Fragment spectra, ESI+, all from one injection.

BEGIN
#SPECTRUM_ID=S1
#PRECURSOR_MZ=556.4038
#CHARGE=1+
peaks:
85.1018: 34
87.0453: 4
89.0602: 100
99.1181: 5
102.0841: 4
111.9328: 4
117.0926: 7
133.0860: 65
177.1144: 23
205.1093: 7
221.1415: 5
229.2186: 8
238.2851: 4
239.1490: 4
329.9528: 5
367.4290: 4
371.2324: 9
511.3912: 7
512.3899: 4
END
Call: Best ion formula, uncertain: C27H58NO10+. This scan alone may not settle the call. Elutes at 6.8 min.
Possible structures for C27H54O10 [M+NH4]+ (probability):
CCCCCCCCCCCOCCOCCOCCOCCOCCOCCOCCOCC(=O)O: 0.28
something else: 0.72

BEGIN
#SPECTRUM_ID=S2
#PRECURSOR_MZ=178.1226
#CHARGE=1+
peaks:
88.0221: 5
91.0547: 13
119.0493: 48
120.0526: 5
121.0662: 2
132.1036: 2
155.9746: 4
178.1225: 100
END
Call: Losses from the precursor: C3H9N to 119.0493. Composition C11H16NO+; not identified further. This scan alone may not settle the call. Elutes at 6.8 min.

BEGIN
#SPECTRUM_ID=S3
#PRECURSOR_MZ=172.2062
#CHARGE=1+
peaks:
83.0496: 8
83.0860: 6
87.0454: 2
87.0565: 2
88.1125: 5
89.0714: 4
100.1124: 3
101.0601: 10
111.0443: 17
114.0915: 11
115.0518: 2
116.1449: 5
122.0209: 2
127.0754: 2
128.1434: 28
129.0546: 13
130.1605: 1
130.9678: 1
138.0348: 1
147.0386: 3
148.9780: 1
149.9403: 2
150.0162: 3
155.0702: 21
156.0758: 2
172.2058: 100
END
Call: Losses from the precursor: C4H8 to 116.1449. Best ion formula, uncertain: C11H26N+. This spectrum alone may not be enough to confirm it. Elutes at 6.8 min.

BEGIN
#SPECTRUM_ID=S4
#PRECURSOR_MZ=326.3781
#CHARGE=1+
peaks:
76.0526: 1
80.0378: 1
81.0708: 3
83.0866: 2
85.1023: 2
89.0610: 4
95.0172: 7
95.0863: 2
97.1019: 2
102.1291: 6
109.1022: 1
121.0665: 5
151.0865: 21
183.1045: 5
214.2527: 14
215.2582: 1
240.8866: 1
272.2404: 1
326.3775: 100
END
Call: Best ion formula, uncertain: C22H48N+. This scan alone may not settle the call. Elutes at 6.8 min.

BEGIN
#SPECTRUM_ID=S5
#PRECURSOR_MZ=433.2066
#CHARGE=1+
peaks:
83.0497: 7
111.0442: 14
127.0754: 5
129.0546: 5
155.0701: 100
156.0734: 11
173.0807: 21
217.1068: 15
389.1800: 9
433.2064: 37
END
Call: Tentatively 1,4,7,14,17,20-hexaoxacyclohexacosane-8,13,21,26-tetrone, O=C1CCCCC(=O)OCCOCCOC(=O)CCCCC(=O)OCCOCCO1 (C20H32O10, [M+H]+). Elutes at 6.8 min.
Possible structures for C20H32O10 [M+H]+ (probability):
1,4,7,14,17,20-hexaoxacyclohexacosane-8,13,21,26-tetrone, O=C1CCCCC(=O)OCCOCCOC(=O)CCCCC(=O)OCCOCCO1: 0.67
something else: 0.33

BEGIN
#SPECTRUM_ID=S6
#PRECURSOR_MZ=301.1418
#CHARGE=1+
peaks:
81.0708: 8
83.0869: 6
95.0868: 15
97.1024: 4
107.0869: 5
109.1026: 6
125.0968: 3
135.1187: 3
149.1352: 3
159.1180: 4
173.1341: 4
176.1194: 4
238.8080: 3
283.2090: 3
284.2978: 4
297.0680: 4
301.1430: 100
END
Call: Best ion formula, uncertain: C18H21O4+. This scan alone may not settle the call. Elutes at 6.8 min.

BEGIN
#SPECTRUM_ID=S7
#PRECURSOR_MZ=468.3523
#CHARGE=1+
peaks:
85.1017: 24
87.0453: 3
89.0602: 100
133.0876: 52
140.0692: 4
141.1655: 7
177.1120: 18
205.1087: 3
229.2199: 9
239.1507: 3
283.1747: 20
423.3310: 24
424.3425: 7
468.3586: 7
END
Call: Losses from the precursor: CH3NO to 423.3310. Best ion formula, uncertain: C23H50NO8+. This spectrum alone may not be enough to confirm it. Elutes at 6.9 min.

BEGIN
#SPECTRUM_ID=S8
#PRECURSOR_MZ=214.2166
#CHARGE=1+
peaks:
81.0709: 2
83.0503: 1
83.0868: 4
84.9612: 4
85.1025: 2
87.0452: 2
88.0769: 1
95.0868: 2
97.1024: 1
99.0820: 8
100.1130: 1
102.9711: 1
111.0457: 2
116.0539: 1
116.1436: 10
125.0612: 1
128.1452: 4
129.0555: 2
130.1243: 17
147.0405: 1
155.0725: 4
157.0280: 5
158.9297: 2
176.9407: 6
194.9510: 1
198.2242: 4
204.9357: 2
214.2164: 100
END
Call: Best ion formula, uncertain: C13H28NO+. This scan alone may not settle the call. Elutes at 6.9 min.

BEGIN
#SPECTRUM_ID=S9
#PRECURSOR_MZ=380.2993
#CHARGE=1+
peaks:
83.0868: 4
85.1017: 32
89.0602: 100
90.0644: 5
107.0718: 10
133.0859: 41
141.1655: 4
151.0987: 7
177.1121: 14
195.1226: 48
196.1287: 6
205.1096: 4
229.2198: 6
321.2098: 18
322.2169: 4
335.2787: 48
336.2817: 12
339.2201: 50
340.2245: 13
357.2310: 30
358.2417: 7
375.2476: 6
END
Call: Losses from the precursor: CH3NO to 335.2787. Ion C19H42NO6+, likely [M+NH4]+ of C19H38O6; structure open. This scan alone may not settle the call. Elutes at 6.9 min.
Possible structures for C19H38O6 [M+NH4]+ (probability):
CCCCCCCCCCOCCOCCOCCOCCOC=O (in silico): 0.17
something else: 0.83

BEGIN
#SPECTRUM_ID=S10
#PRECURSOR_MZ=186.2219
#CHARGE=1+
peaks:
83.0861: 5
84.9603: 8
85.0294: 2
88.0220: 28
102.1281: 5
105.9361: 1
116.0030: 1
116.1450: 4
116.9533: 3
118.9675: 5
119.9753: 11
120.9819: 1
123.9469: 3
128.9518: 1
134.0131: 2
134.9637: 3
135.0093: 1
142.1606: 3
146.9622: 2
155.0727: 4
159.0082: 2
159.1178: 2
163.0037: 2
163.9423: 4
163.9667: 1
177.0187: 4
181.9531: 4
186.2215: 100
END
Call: Best ion formula, uncertain: C12H28N+. Possibly formed in the source. Elutes at 6.9 min.

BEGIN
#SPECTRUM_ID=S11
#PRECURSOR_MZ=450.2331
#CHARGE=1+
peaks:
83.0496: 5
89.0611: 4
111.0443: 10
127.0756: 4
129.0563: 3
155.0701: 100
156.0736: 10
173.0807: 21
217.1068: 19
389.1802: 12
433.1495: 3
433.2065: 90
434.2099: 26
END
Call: Losses from the precursor: NH3 to 433.2065. Main product ions: 433.2065 C20H33O10+, 173.0807 C8H13O4+, 155.0701 C8H11O3+. [M+NH4]+ of C20H32O10, probably 1,4,7,14,17,20-hexaoxacyclohexacosane-8,13,21,26-tetrone, O=C1CCCCC(=O)OCCOCCOC(=O)CCCCC(=O)OCCOCCO1. Class: Carboxylic acids and derivatives. Elutes at 6.9 min.
Possible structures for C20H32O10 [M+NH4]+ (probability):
1,4,7,14,17,20-hexaoxacyclohexacosane-8,13,21,26-tetrone, O=C1CCCCC(=O)OCCOCCOC(=O)CCCCC(=O)OCCOCCO1: 0.74
something else: 0.26

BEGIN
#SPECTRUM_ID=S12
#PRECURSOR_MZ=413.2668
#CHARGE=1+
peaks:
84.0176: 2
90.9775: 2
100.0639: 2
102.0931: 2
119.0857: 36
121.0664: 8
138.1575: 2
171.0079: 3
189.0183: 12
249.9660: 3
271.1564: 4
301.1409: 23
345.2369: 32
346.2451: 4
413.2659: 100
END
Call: Ion C24H38NaO4+, likely [M+Na]+ of C24H38O4; structure open. Elutes at 6.9 min.
Possible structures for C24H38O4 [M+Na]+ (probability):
Diisooctyl phthalate, CC(C)CCCCCOC(=O)c1ccccc1C(=O)OCCCCCC(C)C: 0.39
Dioctyl Phthalate, CCCCCCCCOC(=O)c1ccccc1C(=O)OCCCCCCCC: 0.21
CCCCCCC(C)OC(=O)c1ccccc1C(=O)OC(C)CCCCCC: 0.13
bis(ethylhexyl)phthalate, CCCCCC(CC)OC(=O)c1ccccc1C(=O)OC(CC)CCCCC: 0.05
bis(2-methylheptyl) benzene-1,2-dicarboxylate, CCCCCC(C)COC(=O)c1ccccc1C(=O)OCC(C)CCCCC: 0.04
something else: 0.18

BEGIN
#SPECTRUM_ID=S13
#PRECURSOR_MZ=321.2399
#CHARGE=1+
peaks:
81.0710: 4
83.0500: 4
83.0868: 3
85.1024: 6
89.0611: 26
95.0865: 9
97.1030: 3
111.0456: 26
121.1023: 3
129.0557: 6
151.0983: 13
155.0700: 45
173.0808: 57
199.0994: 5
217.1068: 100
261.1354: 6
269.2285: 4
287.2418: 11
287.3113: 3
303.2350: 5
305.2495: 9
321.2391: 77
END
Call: Best ion formula, uncertain: C18H34NaO3+. This scan alone may not settle the call. Elutes at 6.9 min.

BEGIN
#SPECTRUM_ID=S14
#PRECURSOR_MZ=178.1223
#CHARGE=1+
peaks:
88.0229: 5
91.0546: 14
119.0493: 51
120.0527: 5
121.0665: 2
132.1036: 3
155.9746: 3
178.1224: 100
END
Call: Losses from the precursor: C3H9N to 119.0493. Composition C11H16NO+; not identified further. This scan alone may not settle the call. Elutes at 6.9 min.

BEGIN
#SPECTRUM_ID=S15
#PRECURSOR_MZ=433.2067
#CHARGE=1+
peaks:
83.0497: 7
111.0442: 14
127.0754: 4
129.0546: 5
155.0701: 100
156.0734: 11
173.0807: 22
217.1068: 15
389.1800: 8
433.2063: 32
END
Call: Assigned ions: 389.1800 C18H29O9+, 217.1068 C10H17O5+, 173.0807 C8H13O4+, 155.0701 C8H11O3+, 111.0442 C6H7O2+, 83.0497 C5H7O+. Tentatively 1,4,7,14,17,20-hexaoxacyclohexacosane-8,13,21,26-tetrone, O=C1CCCCC(=O)OCCOCCOC(=O)CCCCC(=O)OCCOCCO1 (C20H32O10, [M+H]+). Elutes at 6.9 min.
Possible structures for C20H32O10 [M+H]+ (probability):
1,4,7,14,17,20-hexaoxacyclohexacosane-8,13,21,26-tetrone, O=C1CCCCC(=O)OCCOCCOC(=O)CCCCC(=O)OCCOCCO1: 0.67
something else: 0.33

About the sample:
MS platform: Q Exactive
Preparation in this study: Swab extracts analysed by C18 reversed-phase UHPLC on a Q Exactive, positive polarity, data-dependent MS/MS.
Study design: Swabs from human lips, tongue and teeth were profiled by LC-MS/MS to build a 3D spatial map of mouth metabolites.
This injection: method: C18 RP-UHPLC, Q Exactive, positive mode; run type: standard
Title: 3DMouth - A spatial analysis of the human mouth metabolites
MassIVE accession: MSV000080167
